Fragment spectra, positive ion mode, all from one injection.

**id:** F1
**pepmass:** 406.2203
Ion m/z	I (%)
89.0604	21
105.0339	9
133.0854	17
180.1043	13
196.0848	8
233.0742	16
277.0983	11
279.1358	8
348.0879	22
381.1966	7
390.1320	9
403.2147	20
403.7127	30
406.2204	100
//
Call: Tentative composition C22H32NO6+. Another ion of the same compound would help confirm this. Observed at 3.7 min.

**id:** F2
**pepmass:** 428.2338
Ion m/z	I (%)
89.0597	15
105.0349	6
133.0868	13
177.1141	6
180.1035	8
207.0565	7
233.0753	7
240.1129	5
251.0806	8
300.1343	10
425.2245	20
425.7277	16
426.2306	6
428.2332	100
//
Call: Small ions: 89.0597 C4H9O2+. Often a marker: 89.0597 (polyethylene glycol unit); isomers are possible. Observed at 3.7 min.

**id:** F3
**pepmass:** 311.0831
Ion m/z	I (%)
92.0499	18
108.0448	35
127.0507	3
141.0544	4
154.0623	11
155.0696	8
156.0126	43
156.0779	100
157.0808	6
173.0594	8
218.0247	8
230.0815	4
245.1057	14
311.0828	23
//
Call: [M+H]+ of C12H14N4O4S, probably Sulfadimethoxine, COc1cc(NS(=O)(=O)c2ccc(N)cc2)nc(OC)n1. Class: Benzene and substituted derivatives. Observed at 3.8 min.
Peaks:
  311.0828 C12H15N4O4S+ (precursor)
  245.1057 C12H13N4O2+ (H2O2S lost)
  156.0779 C6H10N3O2+ (piece *Nc1cc(OC)nc(OC)n1)
  156.0126 C6H6NO2S+ (piece *S(=O)(=O)c1ccc(N)cc1)
  155.0696 C8H11O3+
  154.0623 C6H8N3O2+ (piece *Nc1cc(OC)nc(OC)n1)
  141.0544 C7H9O3+
  108.0448 C6H6NO+
  92.0499 C6H6N+ (piece *c1ccc(N)cc1)
Ranked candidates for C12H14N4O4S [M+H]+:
  Sulfadimethoxine, COc1cc(NS(=O)(=O)c2ccc(N)cc2)nc(OC)n1: 79%
  sulphamoprine, COc1cc(OC)nc(NS(=O)(=O)c2ccc(N)cc2)n1: 9%
  Sulfadoxine, COc1ncnc(NS(=O)(=O)c2ccc(N)cc2)c1OC: 5%
  something else: 7%

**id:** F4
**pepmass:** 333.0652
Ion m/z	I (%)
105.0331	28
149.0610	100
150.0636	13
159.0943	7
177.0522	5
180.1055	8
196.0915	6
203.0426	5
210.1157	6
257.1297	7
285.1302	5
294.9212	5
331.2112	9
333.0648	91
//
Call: Reads as inorganic or metal-containing ion. A better scan would help confirm this. Observed at 3.8 min.

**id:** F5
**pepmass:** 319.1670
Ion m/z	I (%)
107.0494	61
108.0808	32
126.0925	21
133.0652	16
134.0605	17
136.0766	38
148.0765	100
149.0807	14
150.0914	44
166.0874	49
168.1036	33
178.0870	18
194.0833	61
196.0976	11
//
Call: Likely formula C17H22N2O4 ([M+H]+, ion C17H23N2O4+). A better scan would help confirm this. Observed at 3.9 min.
Peaks:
  196.0976 C10H14NO3+
  194.0833 C10H12NO3+
  178.0870 C10H12NO2+
  168.1036 C9H14NO2+
  166.0874 C9H12NO2+
  150.0914 C9H12NO+
  148.0765 C9H10NO+
  136.0766 C8H10NO+
  134.0605 C8H8NO+
  133.0652 C9H9O+
  126.0925 C7H12NO+
  108.0808 C7H10N+
  107.0494 C7H7O+

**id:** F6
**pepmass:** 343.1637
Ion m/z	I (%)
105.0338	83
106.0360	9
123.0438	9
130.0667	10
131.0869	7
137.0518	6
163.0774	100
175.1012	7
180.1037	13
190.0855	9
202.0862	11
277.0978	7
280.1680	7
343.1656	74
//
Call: Tentative composition C19H23N2O4+. A better scan would help confirm this. Observed at 3.9 min.
Peaks:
  343.1656 C19H23N2O4+ (precursor)
  277.0978 C17H13N2O2+ (C2H10O2 lost)
  202.0862 C12H12NO2+
  190.0855 C11H12NO2+
  180.1037 C10H14NO2+
  163.0774 C10H11O2+
  131.0869 C10H11+
  130.0667 C9H8N+
  123.0438 C7H7O2+
  105.0338 C7H5O+

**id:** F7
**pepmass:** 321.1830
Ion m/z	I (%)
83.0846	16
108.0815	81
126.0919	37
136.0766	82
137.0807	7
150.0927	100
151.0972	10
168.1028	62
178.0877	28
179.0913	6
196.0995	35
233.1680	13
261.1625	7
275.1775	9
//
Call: Likely formula C17H24N2O4 ([M+H]+, ion C17H25N2O4+). Observed at 3.9 min.
Peaks:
  275.1775 C16H23N2O2+ (CH2O2 lost)
  261.1625 C15H21N2O2+ (C2H4O2 lost)
  178.0877 C10H12NO2+
  168.1028 C9H14NO2+
  150.0927 C9H12NO+
  136.0766 C8H10NO+
  126.0919 C7H12NO+
  108.0815 C7H10N+
  83.0846 C6H11+

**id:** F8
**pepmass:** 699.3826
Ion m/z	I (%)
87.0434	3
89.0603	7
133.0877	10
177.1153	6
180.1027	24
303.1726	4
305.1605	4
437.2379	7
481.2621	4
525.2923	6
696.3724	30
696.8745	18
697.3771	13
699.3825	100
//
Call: Small ions: 89.0603 C4H9O2+, 87.0434 C4H7O2+. Often a marker: 89.0603 (polyethylene glycol unit); isomers are possible. Observed at 4.0 min.

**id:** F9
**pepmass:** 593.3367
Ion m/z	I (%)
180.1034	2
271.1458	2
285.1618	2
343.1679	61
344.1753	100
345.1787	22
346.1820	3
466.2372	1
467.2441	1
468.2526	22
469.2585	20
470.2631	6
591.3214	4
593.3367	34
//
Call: Likely formula C33H44N4O6 ([M+H]+, ion C33H45N4O6+). Observed at 4.1 min.
Peaks:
  593.3367 C33H45N4O6+ (precursor)
  469.2585 C28H37O6+
  344.1753 C22H22N3O+
Ranked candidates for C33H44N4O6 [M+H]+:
  CCC1=C(C)C(=O)NC1CC1=NC(=Cc2[nH]c(CC3NC(=O)C(CC)C3C)c(C)c2CCC(=O)O)C(CCC(=O)O)=C1C (in silico): 12%
  CCC=C(C)C(Cc1[nH]c(C=C2N=C(CC3NC(=O)C(C)=C3CC)C(C)=C2CCC(=O)O)c(CCC(=O)O)c1C)NC=O: 4%
  something else: 84%

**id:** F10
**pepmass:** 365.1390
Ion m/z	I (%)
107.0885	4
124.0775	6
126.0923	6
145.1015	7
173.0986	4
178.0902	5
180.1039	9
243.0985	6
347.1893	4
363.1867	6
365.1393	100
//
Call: Tentative composition C20H22NaO5+. Another ion of the same compound would help confirm this. Observed at 4.2 min.

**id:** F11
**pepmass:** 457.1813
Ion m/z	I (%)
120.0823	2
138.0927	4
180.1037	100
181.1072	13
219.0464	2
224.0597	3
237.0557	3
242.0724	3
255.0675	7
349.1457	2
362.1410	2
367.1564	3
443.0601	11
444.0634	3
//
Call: Not annotated. Observed at 4.3 min.

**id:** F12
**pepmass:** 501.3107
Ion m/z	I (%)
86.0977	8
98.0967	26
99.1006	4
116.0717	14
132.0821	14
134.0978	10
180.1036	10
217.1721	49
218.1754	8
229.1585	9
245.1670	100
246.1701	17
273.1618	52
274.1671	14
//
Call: Small ions: 116.0717 C5H10NO2+, 98.0967 C6H12N+, 86.0977 C5H12N+. Observed at 4.3 min.

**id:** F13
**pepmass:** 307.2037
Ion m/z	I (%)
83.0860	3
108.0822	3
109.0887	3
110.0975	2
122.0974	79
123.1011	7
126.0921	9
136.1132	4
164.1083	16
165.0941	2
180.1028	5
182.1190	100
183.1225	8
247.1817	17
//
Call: Tentative composition C17H27N2O3+. Observed at 4.3 min.
Peaks:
  247.1817 C15H23N2O+ (C2H4O2 lost)
  182.1190 C10H16NO2+
  180.1028 C10H14NO2+
  164.1083 C10H14NO+
  136.1132 C9H14N+
  126.0921 C7H12NO+
  122.0974 C8H12N+

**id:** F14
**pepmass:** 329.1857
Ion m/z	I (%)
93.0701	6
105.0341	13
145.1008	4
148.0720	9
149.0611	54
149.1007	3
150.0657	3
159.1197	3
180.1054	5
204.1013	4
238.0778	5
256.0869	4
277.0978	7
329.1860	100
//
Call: Tentative composition C17H26N2NaO3+. A better scan would help confirm this. Observed at 4.3 min.
Peaks:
  329.1860 C17H26N2NaO3+ (precursor)
  149.0611 C9H9O2+
  148.0720 C7H11NNaO+
  105.0341 C7H5O+
  93.0701 C7H9+

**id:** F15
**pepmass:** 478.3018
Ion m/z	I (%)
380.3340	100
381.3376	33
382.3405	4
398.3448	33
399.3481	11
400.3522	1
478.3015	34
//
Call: Tentative composition C27H44NO4S+. Class: Steroids and steroid derivatives. Observed at 4.4 min.
Peaks:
  478.3015 C27H44NO4S+ (precursor)
  398.3448 C27H44NO+ (SO3 lost)
  380.3340 C27H42N+ (H2O4S lost)

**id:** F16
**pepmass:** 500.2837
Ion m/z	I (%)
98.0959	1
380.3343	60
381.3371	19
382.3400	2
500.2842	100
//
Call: Tentative composition C27H43NNaO4S+. A better scan would help confirm this. Observed at 4.4 min.

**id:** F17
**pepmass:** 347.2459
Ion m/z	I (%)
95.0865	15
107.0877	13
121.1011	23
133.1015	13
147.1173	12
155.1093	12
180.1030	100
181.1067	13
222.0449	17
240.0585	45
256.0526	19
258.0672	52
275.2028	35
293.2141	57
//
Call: Likely formula C18H34O6 ([M+H]+, ion C18H35O6+). Much of the strong signal is not assigned to this ion. Observed at 4.6 min.

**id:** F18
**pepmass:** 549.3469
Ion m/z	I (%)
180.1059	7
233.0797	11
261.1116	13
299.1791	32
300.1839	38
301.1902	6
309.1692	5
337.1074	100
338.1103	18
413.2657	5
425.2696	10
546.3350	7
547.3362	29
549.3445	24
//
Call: Likely formula C32H44N4O4 ([M+H]+, ion C32H45N4O4+). A better scan would help confirm this. Observed at 4.6 min.
Peaks:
  549.3445 C32H45N4O4+ (precursor)
  425.2696 C27H37O4+
  309.1692 C18H21N4O+

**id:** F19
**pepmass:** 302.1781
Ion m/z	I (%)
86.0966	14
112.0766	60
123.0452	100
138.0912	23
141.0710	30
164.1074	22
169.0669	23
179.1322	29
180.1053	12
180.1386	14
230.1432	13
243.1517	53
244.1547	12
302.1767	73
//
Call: Likely formula C18H23NO3 ([M+H]+, ion C18H24NO3+). A better scan would help confirm this. Observed at 4.8 min.
Peaks:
  302.1767 C18H24NO3+ (precursor)
  180.1386 C11H18NO+
  169.0669 C12H9O+
  164.1074 C10H14NO+
  141.0710 C11H9+
  138.0912 C8H12NO+
  123.0452 C7H7O2+
  112.0766 C6H10NO+
  86.0966 C5H12N+
Ranked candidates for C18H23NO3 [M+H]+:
  O=C(C=CC=CCCc1ccc(O)c(O)c1)N1CCCCC1 (in silico): 14%
  something else: 86%

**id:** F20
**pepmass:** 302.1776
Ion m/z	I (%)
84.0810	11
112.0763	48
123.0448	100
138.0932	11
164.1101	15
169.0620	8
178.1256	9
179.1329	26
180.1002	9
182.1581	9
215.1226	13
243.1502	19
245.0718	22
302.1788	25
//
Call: Likely formula C18H23NO3 ([M+H]+, ion C18H24NO3+). A better scan would help confirm this. Observed at 4.8 min.
Peaks:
  302.1788 C18H24NO3+ (precursor)
  180.1002 C10H14NO2+
  138.0932 C8H12NO+
  123.0448 C7H7O2+
  112.0763 C6H10NO+
  84.0810 C5H10N+
Ranked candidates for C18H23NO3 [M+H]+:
  O=C(C=CC=CCCc1ccc(O)c(O)c1)N1CCCCC1 (in silico): 16%
  something else: 84%

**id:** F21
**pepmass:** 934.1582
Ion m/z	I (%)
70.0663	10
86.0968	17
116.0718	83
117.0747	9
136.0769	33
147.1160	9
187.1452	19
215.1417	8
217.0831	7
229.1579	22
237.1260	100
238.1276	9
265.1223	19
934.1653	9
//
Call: Small ions: 116.0718 C5H10NO2+, 86.0968 C5H12N+, 70.0663 C4H8N+. Often a marker: 86.0968 (leucine or isoleucine immonium); isomers are possible. Observed at 5.0 min.

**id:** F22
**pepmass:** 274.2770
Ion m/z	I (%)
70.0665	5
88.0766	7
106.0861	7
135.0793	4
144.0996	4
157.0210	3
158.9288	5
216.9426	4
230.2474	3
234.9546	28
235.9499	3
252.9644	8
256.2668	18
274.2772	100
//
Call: The ion is C16H36NO2+. A better scan would help confirm this. Observed at 5.2 min.

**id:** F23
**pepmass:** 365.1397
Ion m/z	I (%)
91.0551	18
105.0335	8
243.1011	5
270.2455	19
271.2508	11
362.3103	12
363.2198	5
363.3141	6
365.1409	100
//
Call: Tentative composition C20H22NaO5+. Another ion of the same compound would help confirm this. Observed at 5.3 min.

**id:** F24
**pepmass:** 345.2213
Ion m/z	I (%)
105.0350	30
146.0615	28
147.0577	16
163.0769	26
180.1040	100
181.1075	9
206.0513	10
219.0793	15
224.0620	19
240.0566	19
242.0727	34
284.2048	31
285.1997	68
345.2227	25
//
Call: Tentative composition C20H29N2O3+. A better scan would help confirm this. Observed at 5.3 min.
Peaks:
  285.1997 C18H25N2O+ (C2H4O2 lost)
  219.0793 C11H11N2O3+
  180.1040 C10H14NO2+
  163.0769 C10H11O2+
  146.0615 C9H8NO+
  105.0350 C7H5O+

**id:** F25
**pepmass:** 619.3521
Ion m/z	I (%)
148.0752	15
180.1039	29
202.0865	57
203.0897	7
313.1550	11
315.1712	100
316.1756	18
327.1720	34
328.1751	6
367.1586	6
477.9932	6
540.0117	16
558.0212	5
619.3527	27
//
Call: [M+Na]+ of C33H48N4O6, probably Stercobilinogen, CCC1C(=O)NC(Cc2[nH]c(Cc3[nH]c(CC4NC(=O)C(C)C4CC)c(C)c3CCC(=O)O)c(CCC(=O)O)c2C)C1C. Class: Tetrapyrroles and derivatives. Observed at 5.4 min.
Peaks:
  619.3527 C33H48N4NaO6+ (precursor)
  180.1039 C10H14NO2+
Ranked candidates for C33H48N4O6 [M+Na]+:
  Stercobilinogen, CCC1C(=O)NC(Cc2[nH]c(Cc3[nH]c(CC4NC(=O)C(C)C4CC)c(C)c3CCC(=O)O)c(CCC(=O)O)c2C)C1C: 72%
  something else: 28%

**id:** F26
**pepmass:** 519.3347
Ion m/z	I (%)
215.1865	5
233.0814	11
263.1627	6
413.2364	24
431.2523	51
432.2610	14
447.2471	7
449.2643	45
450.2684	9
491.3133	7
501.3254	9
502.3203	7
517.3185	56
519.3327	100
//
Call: Losses from the precursor: H2O to 501.3254. Formula candidates: C31H43N4O3+ (score 0.13, explains 86%). Observed at 5.5 min.

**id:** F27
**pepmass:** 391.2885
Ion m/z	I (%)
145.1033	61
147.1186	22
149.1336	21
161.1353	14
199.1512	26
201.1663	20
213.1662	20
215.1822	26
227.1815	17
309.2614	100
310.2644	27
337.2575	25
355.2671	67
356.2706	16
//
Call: Likely formula C24H38O4 ([M+H]+, ion C24H39O4+). A better scan would help confirm this. Observed at 5.6 min.
Peaks:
  355.2671 C24H35O2+ (2 H2O lost)
  309.2614 C23H33+ (CH6O4 lost)
  227.1815 C17H23+
  215.1822 C16H23+
  213.1662 C16H21+
  201.1663 C15H21+
  149.1336 C11H17+
  147.1186 C11H15+
Ranked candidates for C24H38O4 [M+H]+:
  Apocholic acid, CC(CCC(=O)O)C1CCC2=C3CCC4CC(O)CCC4(C)C3CC(O)C21C: 30%
  CC(CCC(=O)O)C1CCC2C3CCC4CCCCC4(C)C3C(=O)C(O)C12C: 7%
  3beta-Hydroxy-11-oxo-5beta-cholan-24-oic Acid, CC(CCC(=O)O)C1CCC2C3CCC4CC(O)CCC4(C)C3C(=O)CC12C: 5%
  3a,7k-chenodeoxy-cholic-acid, CC(CCC(=O)O)C1CCC2C3C(=O)CC4CC(O)CCC4(C)C3CCC12C: 4%
  something else: 54%

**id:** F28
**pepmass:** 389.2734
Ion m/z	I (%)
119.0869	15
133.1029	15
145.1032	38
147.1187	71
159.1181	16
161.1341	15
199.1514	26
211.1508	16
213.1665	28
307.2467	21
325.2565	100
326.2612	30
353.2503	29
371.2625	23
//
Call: Tentatively 3,12-Diketocholanic acid, CC(CCC(=O)O)C1CCC2C3CCC4CC(=O)CCC4(C)C3CC(=O)C12C (C24H36O4, [M+H]+). Class: Steroids and steroid derivatives. Observed at 5.7 min.
Peaks:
  371.2625 C24H35O3+ (H2O lost)
  353.2503 C24H33O2+ (2 H2O lost)
  325.2565 C23H33O+ (CH2O2 + H2O lost)
  213.1665 C16H21+
  211.1508 C16H19+
  161.1341 C12H17+
  159.1181 C12H15+
  147.1187 C11H15+
  145.1032 C11H13+
  133.1029 C10H13+
  119.0869 C9H11+
Ranked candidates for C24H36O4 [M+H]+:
  3,12-Diketocholanic acid, CC(CCC(=O)O)C1CCC2C3CCC4CC(=O)CCC4(C)C3CC(=O)C12C: 69%
  7,12-Dioxo-5beta-cholan-24-oic acid, CC(CCC(=O)O)C1CCC2C3C(=O)CC4CCCCC4(C)C3CC(=O)C12C: 3%
  something else: 28%

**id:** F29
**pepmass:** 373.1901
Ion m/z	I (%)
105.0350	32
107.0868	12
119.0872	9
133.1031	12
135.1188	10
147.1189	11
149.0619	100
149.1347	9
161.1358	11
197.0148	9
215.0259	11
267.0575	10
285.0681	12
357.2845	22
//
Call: Small ions: 135.1188 C10H15+, 107.0868 C8H11+. Observed at 6.0 min.

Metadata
Source: Homo sapiens
MS platform: impact
Study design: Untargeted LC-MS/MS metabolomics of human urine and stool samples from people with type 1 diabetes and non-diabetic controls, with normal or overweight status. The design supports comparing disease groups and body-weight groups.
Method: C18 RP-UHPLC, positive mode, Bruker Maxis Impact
Material: Urine
Dataset: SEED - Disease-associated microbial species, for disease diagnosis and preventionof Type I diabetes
